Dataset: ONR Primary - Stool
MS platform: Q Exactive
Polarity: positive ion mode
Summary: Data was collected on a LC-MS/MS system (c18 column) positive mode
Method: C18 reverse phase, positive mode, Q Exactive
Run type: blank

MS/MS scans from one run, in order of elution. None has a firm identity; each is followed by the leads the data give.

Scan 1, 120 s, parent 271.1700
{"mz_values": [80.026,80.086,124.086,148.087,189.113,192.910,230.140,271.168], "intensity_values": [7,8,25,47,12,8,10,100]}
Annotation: No confident formula. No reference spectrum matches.

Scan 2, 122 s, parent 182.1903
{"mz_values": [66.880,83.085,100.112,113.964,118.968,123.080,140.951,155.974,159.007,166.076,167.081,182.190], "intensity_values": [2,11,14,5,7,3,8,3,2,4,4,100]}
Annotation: The ion is C12H24N+.

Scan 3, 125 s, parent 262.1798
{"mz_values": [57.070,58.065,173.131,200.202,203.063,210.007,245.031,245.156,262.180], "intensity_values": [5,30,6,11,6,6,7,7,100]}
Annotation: The ion is C16H24NO2+.

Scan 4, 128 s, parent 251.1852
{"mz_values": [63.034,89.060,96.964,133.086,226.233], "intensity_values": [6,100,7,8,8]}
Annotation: Ion C12H27O5+, likely [M+H]+ of C12H26O5; structure open. Estimated probability 0.90.
Peaks: m/z 89.060 C4H9O2+ (loss of C8H18O3) | m/z 133.086 C6H13O3+ (loss of C6H14O2)
Structure candidates for C12H26O5 [M+H]+, most likely first: 0.30 Tetraethyleneglycol monobutyl ether, CCCCOCCOCCOCCOCCO | 0.70 something else

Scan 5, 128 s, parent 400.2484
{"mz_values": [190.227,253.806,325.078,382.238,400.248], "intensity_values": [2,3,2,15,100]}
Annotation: Tentative composition C24H34NO4+. Estimated probability 0.56.
Peaks: m/z 382.238 C24H32NO3+ (loss of H2O) | m/z 400.248 C24H34NO4+ precursor
Structure candidates for C24H33NO4 [M+H]+, most likely first: 0.14 CC1=C2CC3C(CC2(C)CCC1)OC(=O)C3CN(C)CC(O)c1ccc(O)cc1 | 0.86 something else

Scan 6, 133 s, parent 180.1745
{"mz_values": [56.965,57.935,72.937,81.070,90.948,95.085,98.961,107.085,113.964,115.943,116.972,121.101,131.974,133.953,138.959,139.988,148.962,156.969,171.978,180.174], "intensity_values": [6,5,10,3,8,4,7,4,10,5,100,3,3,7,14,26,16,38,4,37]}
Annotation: The ion is C12H22N+. May be an in-source fragment. Some main peaks are unassigned, so the spectrum may be mixed.

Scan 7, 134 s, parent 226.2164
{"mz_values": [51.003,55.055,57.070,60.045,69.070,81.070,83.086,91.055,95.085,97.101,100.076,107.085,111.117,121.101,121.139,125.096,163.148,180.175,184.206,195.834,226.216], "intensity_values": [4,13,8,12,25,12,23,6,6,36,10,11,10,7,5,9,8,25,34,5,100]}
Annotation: Ion C14H28NO+, likely [M+H]+ of C14H27NO; structure open. Estimated probability 0.79.
Peaks: m/z 55.055 C4H7+ (loss of C10H21NO) | m/z 57.070 C4H9+ (loss of C10H19NO) | m/z 60.045 C2H6NO+ (loss of C12H22) | m/z 69.070 C5H9+ (loss of C9H19NO) | m/z 81.070 C6H9+ (loss of C8H19NO) | m/z 83.086 C6H11+ (loss of C8H17NO) | m/z 91.055 C7H7+ (loss of C7H21NO) | m/z 95.085 C7H11+ (loss of C7H17NO) | m/z 97.101 C7H13+ (loss of C7H15NO) | m/z 100.076 C5H10NO+ (loss of C9H18) | m/z 107.085 C8H11+ (loss of C6H17NO) | m/z 111.117 C8H15+ (loss of C6H13NO) | m/z 121.101 C9H13+ (loss of C5H15NO) | m/z 125.096 C8H13O+ (loss of C6H15N) | m/z 163.148 C12H19+ (loss of C2H9NO) | m/z 180.175 C12H22N+ (loss of C2H6O) | m/z 184.206 C12H26N+ (loss of C2H2O) | m/z 226.216 C14H28NO+ precursor

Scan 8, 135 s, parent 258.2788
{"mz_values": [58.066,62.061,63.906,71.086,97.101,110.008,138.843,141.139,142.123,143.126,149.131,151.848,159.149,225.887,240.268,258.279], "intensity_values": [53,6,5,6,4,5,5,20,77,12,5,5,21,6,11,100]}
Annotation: Tentative composition C16H36NO+.

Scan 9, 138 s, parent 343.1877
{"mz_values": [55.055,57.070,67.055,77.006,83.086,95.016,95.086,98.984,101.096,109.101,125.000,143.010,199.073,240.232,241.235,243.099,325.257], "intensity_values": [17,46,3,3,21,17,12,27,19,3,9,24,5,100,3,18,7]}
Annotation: Tentative composition C14H32O7P+. Estimated probability 0.54.
Peaks: m/z 55.055 C4H7+ | m/z 57.070 C4H9+ | m/z 83.086 C6H11+ | m/z 95.086 C7H11+ | m/z 98.984 H4O4P+ | m/z 101.096 C6H13O+ | m/z 125.000 C2H6O4P+ | m/z 143.010 C2H8O5P+ | m/z 199.073 C6H16O5P+ (loss of C8H16O2) | m/z 243.099 C8H20O6P+ (loss of C6H12O)
Structure candidates for C14H31O7P [M+H]+, most likely first: 0.14 bis(2-butoxyethyl) 2-hydroxyethyl phosphate, CCCCOCCOP(=O)(OCCO)OCCOCCCC | 0.86 something else

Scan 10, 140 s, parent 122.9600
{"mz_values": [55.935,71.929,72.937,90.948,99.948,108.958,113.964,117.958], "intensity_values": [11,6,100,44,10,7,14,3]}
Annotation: Likely inorganic or metal-containing ion. Estimated probability 0.80.

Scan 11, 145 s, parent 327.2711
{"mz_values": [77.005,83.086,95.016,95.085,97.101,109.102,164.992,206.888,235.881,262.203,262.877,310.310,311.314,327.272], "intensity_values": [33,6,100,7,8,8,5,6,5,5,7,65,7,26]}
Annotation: No confident formula. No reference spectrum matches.

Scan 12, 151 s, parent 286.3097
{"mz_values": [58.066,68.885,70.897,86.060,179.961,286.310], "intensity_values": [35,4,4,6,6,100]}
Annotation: Ion C18H40NO+, likely [M+H]+ of C18H39NO; structure open. Estimated probability 0.71.
Peaks: m/z 58.066 C3H8N+ | m/z 286.310 C18H40NO+ precursor

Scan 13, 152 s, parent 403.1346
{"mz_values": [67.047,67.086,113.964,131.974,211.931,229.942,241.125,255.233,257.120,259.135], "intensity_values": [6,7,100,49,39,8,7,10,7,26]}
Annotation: Probably not a sample metabolite as such: iron adduct ion, FeC16H31N2O4S+. Estimated probability 0.83.

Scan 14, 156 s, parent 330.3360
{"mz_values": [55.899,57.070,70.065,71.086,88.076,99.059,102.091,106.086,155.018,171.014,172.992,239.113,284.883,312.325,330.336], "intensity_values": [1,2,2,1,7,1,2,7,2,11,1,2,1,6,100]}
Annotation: The ion is C20H44NO2+. Estimated probability 1.00.
Peaks: m/z 57.070 C4H9+ | m/z 71.086 C5H11+ | m/z 312.325 C20H42NO+ (loss of H2O) | m/z 330.336 C20H44NO2+ precursor

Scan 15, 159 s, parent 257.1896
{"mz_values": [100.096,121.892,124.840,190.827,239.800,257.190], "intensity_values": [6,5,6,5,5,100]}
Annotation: Tentative composition C18H25O+.

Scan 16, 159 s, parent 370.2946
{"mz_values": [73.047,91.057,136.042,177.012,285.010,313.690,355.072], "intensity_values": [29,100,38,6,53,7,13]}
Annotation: Likely siloxane background ion. Estimated probability 0.95.
